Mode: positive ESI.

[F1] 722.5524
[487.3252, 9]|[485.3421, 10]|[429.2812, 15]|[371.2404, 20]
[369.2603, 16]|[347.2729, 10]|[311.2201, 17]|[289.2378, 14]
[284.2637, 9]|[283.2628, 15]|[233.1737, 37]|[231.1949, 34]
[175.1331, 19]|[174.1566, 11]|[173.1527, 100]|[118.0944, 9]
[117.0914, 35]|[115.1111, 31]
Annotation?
Fragments with one fitting formula: 117.0914 C6H13O2+. No confident formula. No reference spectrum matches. RT = 9.1 min

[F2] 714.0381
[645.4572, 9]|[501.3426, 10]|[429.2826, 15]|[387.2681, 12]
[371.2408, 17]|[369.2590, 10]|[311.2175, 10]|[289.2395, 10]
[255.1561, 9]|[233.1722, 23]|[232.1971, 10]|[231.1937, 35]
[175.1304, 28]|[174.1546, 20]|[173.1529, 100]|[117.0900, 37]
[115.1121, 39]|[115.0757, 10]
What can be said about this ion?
Fragments with one fitting formula: 115.1121 C7H15O+, 115.0757 C6H11O2+. No confident formula. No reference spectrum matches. RT = 9.2 min

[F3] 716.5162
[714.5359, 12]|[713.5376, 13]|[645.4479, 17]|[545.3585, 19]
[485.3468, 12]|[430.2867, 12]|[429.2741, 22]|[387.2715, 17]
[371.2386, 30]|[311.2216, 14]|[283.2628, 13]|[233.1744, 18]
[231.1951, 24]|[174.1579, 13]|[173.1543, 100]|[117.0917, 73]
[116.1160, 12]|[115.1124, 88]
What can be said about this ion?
Fragments with one fitting formula: 173.1543 C10H21O2+, 117.0917 C6H13O2+, 115.1124 C7H15O+. No confident formula. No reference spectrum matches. RT = 9.2 min

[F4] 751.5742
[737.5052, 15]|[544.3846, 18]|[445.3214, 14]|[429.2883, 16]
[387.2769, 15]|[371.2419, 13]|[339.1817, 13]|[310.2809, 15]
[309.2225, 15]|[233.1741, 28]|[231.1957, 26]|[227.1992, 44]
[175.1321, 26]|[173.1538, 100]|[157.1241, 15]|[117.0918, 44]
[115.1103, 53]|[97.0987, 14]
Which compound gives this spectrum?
Fragments with one fitting formula: 117.0918 C6H13O2+. No confident formula. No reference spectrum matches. RT = 9.2 min

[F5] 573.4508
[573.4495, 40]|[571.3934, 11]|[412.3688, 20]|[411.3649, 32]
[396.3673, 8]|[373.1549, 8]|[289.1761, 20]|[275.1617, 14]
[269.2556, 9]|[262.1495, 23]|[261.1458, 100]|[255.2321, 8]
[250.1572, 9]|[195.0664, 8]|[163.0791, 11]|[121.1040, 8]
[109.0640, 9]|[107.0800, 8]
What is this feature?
Tentative composition C36H61O5+. This scan alone may not settle the call. Much of the strong signal is not assigned to this ion. RT = 9.2 min

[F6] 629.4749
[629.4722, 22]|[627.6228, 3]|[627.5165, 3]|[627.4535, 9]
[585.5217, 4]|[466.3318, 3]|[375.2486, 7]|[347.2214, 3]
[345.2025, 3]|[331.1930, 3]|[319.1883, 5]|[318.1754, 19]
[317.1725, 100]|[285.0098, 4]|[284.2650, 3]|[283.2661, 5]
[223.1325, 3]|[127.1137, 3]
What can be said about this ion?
Tentatively CCCCCCCCCCCCCCC(O)C1CCC(C2CCC(C(O)CCCCCCCCC3=CC(C)OC3=O)O2)O1 or a related isomer (C37H66O6, [M+Na]+). Another ion of the same compound would help confirm this. (p = 0.51). RT = 9.4 min.
Fragment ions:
- 317.1725: C17H26NaO4+
- 319.1883: C17H28NaO4+
- 375.2486: C21H36NaO4+
- 629.4722: precursor

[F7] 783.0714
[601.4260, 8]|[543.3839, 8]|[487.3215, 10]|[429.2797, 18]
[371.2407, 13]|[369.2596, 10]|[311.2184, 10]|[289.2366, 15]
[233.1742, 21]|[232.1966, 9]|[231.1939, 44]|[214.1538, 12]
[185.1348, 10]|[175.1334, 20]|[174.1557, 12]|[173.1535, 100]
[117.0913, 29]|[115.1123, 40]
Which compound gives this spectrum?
Fragments with one fitting formula: 115.1123 C7H15O+. No confident formula. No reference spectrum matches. RT = 9.5 min

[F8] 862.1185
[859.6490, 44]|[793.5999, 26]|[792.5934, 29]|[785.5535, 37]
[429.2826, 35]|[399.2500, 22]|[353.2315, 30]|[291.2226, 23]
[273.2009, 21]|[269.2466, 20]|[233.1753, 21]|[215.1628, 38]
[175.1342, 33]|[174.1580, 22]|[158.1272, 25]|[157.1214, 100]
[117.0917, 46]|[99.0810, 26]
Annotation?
Fragments with one fitting formula: 117.0917 C6H13O2+, 99.0810 C6H11O+. No confident formula. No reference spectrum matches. RT = 9.5 min

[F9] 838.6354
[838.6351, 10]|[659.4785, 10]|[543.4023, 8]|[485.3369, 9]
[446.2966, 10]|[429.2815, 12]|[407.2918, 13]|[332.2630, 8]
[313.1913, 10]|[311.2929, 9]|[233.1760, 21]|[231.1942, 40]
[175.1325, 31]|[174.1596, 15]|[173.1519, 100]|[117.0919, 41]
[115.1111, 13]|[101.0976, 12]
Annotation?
Fragments with one fitting formula: 174.1596 C8H20N3O+, 117.0919 C6H13O2+. No confident formula. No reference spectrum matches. RT = 9.8 min

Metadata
Organism: Homo sapiens
MS platform: maXis
Study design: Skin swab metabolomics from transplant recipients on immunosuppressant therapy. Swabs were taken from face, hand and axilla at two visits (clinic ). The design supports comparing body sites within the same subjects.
Side: Left
Treatment: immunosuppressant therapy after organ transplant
Extract: methanol 100%
Clinical group: transplant recipients, chronic illness
Time: lab visit
Material: hand skin swab
Method: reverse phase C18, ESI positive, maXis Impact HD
Data set: ImmunosuppressantStudy Skin mzXML PUBLIC
MassIVE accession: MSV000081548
